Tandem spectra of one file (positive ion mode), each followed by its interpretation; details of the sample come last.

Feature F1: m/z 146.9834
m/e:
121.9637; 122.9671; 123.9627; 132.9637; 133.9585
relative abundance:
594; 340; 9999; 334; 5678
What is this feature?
Likely inorganic or metal-containing ion. tR 10.4 min.

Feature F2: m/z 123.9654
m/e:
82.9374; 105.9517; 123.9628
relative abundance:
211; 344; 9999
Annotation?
Likely inorganic or metal-containing ion. A better scan would help confirm this. tR 10.4 min.

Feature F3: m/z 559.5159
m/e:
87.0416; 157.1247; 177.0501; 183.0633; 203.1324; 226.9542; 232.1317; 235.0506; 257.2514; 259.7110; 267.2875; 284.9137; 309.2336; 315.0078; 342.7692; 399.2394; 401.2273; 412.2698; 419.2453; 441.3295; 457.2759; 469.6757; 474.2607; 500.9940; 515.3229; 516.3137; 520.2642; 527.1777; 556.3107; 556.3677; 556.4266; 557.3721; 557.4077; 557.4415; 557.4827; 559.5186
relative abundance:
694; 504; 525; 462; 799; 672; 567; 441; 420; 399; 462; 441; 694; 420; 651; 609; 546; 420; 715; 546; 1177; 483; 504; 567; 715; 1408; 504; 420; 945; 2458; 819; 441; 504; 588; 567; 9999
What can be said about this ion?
Ion formula C34H68N2NaO2+; adduct and structure open. Another ion of the same compound would help confirm this. tR 10.4 min.

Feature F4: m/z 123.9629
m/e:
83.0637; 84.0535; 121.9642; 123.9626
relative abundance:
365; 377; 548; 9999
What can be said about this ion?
Likely inorganic or metal-containing ion. A better scan would help confirm this. tR 10.4 min.

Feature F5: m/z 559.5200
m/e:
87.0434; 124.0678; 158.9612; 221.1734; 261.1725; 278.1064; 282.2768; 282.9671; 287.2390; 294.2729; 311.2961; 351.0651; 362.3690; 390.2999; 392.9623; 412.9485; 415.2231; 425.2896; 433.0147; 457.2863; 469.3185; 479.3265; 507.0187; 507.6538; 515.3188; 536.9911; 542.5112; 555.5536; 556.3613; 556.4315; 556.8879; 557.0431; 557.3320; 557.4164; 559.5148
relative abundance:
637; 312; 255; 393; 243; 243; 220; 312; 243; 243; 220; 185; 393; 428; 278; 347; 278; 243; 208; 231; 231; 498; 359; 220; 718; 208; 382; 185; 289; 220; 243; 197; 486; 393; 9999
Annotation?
Ion formula probably C34H68N2NaO2+. Another ion of the same compound would help confirm this. tR 10.4 min.

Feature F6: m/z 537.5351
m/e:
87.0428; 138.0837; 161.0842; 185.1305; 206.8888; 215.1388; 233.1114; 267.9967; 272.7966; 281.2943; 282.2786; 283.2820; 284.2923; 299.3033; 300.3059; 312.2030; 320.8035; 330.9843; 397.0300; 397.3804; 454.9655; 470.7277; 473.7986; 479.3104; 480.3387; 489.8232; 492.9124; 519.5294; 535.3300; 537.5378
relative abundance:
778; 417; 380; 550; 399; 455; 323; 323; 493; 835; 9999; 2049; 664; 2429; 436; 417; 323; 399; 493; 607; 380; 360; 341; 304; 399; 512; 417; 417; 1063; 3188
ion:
-; -; -; -; -; -; -; -; -; C18H37N2+; C18H36NO+; -; -; C18H39N2O+; -; -; -; -; -; C24H49N2O2+ (loss of C10H20); -; -; -; -; -; -; -; -; -; precursor
Identity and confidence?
Ion C34H69N2O2+, likely [M+H]+ of C34H68N2O2; structure open. A better scan would help confirm this. tR 10.4 min.
Structure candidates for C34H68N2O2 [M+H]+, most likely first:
  N-[2-(hexadecanoylamino)ethyl]hexadecanamide, CCCCCCCCCCCCCCCC(=O)NCCNC(=O)CCCCCCCCCCCCCCC: 0.16
  2-hexyl-N-[2-(2-hexyldecanoylamino)ethyl]decanamide, CCCCCCCCC(CCCCCC)C(=O)NCCNC(=O)C(CCCCCC)CCCCCCCC: 0.03
  not listed: 0.81

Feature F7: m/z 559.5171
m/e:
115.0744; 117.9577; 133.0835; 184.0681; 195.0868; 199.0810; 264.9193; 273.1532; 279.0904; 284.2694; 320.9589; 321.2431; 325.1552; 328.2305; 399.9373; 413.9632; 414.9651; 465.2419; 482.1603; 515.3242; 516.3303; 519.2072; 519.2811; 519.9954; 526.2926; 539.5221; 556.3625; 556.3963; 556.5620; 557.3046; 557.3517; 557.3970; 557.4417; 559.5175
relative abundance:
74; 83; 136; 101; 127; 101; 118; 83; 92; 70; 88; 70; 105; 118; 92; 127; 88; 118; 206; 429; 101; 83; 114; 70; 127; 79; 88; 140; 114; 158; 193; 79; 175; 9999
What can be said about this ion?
Ion formula probably C34H68N2NaO2+. Another ion of the same compound would help confirm this. tR 10.5 min.

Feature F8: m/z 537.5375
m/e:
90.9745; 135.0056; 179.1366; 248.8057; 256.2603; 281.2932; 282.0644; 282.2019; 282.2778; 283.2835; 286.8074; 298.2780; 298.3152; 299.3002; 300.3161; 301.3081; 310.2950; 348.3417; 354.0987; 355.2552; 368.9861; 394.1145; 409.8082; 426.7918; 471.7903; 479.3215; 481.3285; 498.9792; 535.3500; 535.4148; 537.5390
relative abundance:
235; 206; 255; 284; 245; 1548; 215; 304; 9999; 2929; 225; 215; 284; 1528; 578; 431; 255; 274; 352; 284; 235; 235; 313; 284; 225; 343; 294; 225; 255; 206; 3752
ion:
-; -; -; -; -; C18H37N2+; -; -; C18H36NO+; -; -; -; -; -; -; C19H41O2+; -; -; -; -; -; -; -; -; -; -; -; -; -; -; precursor
What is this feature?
Tentatively N-[2-(hexadecanoylamino)ethyl]hexadecanamide, CCCCCCCCCCCCCCCC(=O)NCCNC(=O)CCCCCCCCCCCCCCC or a related isomer (C34H68N2O2, [M+H]+). Class: Fatty Acyls. tR 10.5 min.
Structure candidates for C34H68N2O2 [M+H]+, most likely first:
  N-[2-(hexadecanoylamino)ethyl]hexadecanamide, CCCCCCCCCCCCCCCC(=O)NCCNC(=O)CCCCCCCCCCCCCCC: 0.68
  not listed: 0.32

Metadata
Species: Homo sapiens
Instrument: maXis impact HD
Preparation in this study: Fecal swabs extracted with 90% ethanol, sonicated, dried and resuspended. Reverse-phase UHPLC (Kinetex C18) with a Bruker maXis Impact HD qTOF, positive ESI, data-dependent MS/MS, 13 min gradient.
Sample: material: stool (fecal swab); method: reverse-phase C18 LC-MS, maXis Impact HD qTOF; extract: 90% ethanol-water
Data set: American Gut Phase 1 - Metabolomics
Repository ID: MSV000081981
